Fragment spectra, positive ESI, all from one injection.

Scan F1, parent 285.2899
81.070 <28> | 95.086 <41> <C7H11+ loss of C10H26N2O>
109.101 <26> | 127.112 <30>
183.174 <24> | 240.232 <1000> <C15H30NO+ loss of C2H7N>
241.235 <191> | 285.290 <608> <C17H37N2O+ (precursor)>
Result: Likely N-[3-(Dimethylamino)propyl]dodecanamide, CCCCCCCCCCCC(=O)NCCCN(C)C or a close isomer (C17H36N2O, [M+H]+). tR 4.5 min.
Chance of each structure for C17H36N2O [M+H]+: 0.89 N-[3-(Dimethylamino)propyl]dodecanamide, CCCCCCCCCCCC(=O)NCCCN(C)C | 0.11 none of these

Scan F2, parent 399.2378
81.070 <231> <C6H9+> | 83.086 <261> <C6H11+>
93.070 <132> <C7H9+> | 95.086 <136> <C7H11+>
97.102 <669> <C7H13+> | 107.086 <252> <C8H11+>
109.101 <1000> <C8H13+> | 111.081 <127> <C7H11O+>
119.086 <144> <C9H11+> | 125.096 <818> <C8H13O+>
173.118 <249> <C9H17O3+> | 189.112 <633> <C9H17O4+>
227.127 <581> <C12H19O4+ loss of C9H16O3> | 399.238 <854> <C21H35O7+ (precursor)>
Result: Likely formula C21H34O7 ([M+H]+, ion C21H35O7+). tR 4.4 min.

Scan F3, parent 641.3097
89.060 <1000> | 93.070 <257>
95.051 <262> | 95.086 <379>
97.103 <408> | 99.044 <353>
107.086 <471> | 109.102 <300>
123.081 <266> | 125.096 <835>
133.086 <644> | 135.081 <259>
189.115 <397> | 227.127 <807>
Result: Small ions: 135.081 C9H11O+, 125.096 C8H13O+, 123.081 C8H11O+, 109.102 C8H13+, 107.086 C8H11+, 99.044 C5H7O2+, 95.086 C7H11+, 93.070 C7H9+, 89.060 C4H9O2+. Possible markers: 89.060 (polyethylene glycol unit). tR 4.6 min.

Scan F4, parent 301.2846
240.232 <1000> <C15H30NO+ loss of C2H7NO> | 241.235 <208>
301.284 <127> <C17H37N2O2+ (precursor)>
Result: Likely lauramidopropyl dimethylamine oxide, CCCCCCCCCCCC(=O)NCCC[N+](C)(C)[O-] or a close isomer (C17H36N2O2, [M+H]+). Likely class: Fatty Acyls. tR 4.5 min.
Chance of each structure for C17H36N2O2 [M+H]+: 0.76 lauramidopropyl dimethylamine oxide, CCCCCCCCCCCC(=O)NCCC[N+](C)(C)[O-] | 0.24 none of these

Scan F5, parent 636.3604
89.060 <436> <C4H9O2+> | 97.102 <340> <C7H13+>
107.086 <194> <C8H11+> | 123.081 <286> <C8H11O+>
125.096 <566> <C8H13O+> | 133.086 <252>
151.075 <363> <C9H11O2+> | 189.112 <620> <C9H17O4+>
227.127 <1000> <C12H19O4+> | 245.138 <298> <C12H21O5+>
413.216 <393> <C21H33O8+> | 415.232 <294> <C21H35O8+>
431.227 <195> <C21H35O9+> | 583.309 <174>
Result: Tentative composition C30H54NO13+. tR 4.4 min.

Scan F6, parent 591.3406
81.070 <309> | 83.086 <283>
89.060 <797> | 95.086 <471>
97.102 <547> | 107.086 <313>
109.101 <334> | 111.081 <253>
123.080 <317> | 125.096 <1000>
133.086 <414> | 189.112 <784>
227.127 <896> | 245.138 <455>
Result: Small ions: 125.096 C8H13O+, 123.080 C8H11O+, 111.081 C7H11O+, 109.101 C8H13+, 107.086 C8H11+, 97.102 C7H13+, 95.086 C7H11+, 89.060 C4H9O2+, 83.086 C6H11+, 81.070 C6H9+. Possible markers: 89.060 (polyethylene glycol unit). tR 4.4 min.

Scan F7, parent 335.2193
81.070 <55> <C6H9+> | 95.086 <61> <C7H11+>
107.086 <68> <C8H11+> | 109.101 <74> <C8H13+>
121.101 <56> <C9H13+> | 147.117 <51> <C11H15+ loss of C7H17NaO4>
193.122 <48> <C12H17O2+ loss of C6H15NaO2> | 245.226 <120>
271.205 <58> | 273.221 <50>
291.231 <58> | 301.221 <66>
317.209 <46> <C18H30NaO3+ loss of H2O> | 335.219 <1000> <C18H32NaO4+ (precursor)>
Result: Likely formula C18H32O4 ([M+Na]+, ion C18H32NaO4+). This scan alone may not settle the call. tR 4.5 min.

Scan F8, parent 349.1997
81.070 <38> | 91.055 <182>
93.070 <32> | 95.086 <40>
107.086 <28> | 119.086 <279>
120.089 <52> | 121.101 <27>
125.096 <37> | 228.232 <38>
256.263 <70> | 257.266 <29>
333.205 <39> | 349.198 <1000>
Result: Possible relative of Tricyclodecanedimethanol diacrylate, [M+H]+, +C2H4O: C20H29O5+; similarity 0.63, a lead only. Ranked ion formulas (unconfirmed): C20H29O5+ (80% of fragment height). Assuming C20H29O5+: assigned ions: 125.096 C8H13O+, 121.101 C9H13+, 119.086 C9H11+, 107.086 C8H11+, 95.086 C7H11+, 93.070 C7H9+, 91.055 C7H7+, 81.070 C6H9+. tR 4.5 min.

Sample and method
Listed for the study as a whole: Homo sapiens, environmental samples
Instrument: Orbitrap (Q-Exactive)
Preparation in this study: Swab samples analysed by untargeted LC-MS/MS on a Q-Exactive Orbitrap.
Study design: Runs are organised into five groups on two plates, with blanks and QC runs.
Material: swab
